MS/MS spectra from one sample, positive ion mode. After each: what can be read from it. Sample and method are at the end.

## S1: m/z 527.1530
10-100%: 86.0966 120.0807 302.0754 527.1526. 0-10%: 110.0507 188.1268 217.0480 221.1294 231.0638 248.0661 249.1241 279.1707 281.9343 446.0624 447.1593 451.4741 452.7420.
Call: Fragments with one fitting formula: 120.0807 C8H10N+, 86.0966 C5H12N+. Often a marker: 120.0807 (phenylalanine immonium), 86.0966 (leucine or isoleucine immonium); isomers are possible. Eluted at 190 s.

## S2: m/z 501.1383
10-100%: 127.0392 [C6H7O3+] 163.0393 [C9H7O3+] 177.0545 [C10H9O3+]. 0-10%: 85.0285 [C4H5O2+] 86.0965 109.0283 [C6H5O2+] 145.0288 [C9H5O2+] 280.1730 399.8008.
Call: Tentative composition C25H25O11+. Eluted at 201 s.

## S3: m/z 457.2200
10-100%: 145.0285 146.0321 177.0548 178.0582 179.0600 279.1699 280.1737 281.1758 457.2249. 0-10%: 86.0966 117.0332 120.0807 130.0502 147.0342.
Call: No annotation. Eluted at 204 s.

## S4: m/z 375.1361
10-100%: 213.1275 357.1682 375.1355 [C17H24N2NaO4S+ precursor]. 0-10%: 84.0446 [C4H6NO+] 109.0290 [C6H5O2+] 130.0500 [C5H8NO3+] 155.1916 185.1327 [C14H17+] 231.1381 [C15H19O2+] 356.8372.
Call: Ion C17H24N2NaO4S+, likely [M+Na]+ of C17H24N2O4S; structure open. Likely class: Carboxylic acids and derivatives. Another ion of the same compound would help confirm this. Eluted at 207 s.

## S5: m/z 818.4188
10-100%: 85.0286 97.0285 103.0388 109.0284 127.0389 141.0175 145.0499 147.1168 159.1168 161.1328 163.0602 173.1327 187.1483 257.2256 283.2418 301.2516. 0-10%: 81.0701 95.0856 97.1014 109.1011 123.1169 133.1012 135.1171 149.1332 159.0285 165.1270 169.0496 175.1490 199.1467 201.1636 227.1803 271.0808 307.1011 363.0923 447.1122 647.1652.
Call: Fragments with one fitting formula: 173.1327 C13H17+, 161.1328 C12H17+, 159.1168 C12H15+, 149.1332 C11H17+, 147.1168 C11H15+, 109.1011 C8H13+, 103.0388 C4H7O3+, 97.0285 C5H5O2+, 95.0856 C7H11+, 85.0286 C4H5O2+, 81.0701 C6H9+. Eluted at 212 s.

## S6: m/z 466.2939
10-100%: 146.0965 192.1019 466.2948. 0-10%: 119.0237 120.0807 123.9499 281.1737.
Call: Fragments with one fitting formula: 146.0965 C10H12N+, 120.0807 C8H10N+. Formula candidates: C29H40NO4+, score 0.36. Eluted at 249 s.

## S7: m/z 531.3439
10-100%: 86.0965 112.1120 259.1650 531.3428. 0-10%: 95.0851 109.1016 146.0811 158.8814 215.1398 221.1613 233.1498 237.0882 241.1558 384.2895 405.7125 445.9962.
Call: Fragments with one fitting formula: 146.0811 C6H12NO3+, 112.1120 C7H14N+, 109.1016 C8H13+, 95.0851 C7H11+, 86.0965 C5H12N+. Often a marker: 86.0965 (leucine or isoleucine immonium); isomers are possible. Formula candidates: C30H47N2O6+, score 0.21. Eluted at 272 s.

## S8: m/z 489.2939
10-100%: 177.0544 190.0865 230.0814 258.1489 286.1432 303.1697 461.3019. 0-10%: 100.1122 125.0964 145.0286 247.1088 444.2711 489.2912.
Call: Fragments with one fitting formula: 100.1122 C6H14N+. Formula candidates: C27H41N2O6+, score 0.10. Eluted at 280 s.

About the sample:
Species: Zea mays, Bacillus subtilis
MS platform: Q-Exactive
Study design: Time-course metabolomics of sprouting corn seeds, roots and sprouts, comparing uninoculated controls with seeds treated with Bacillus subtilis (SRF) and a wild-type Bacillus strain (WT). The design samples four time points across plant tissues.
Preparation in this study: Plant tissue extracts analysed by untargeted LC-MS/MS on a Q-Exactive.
Material: seed
Time: time point T1
Title: Corn Time Laps II
Keywords: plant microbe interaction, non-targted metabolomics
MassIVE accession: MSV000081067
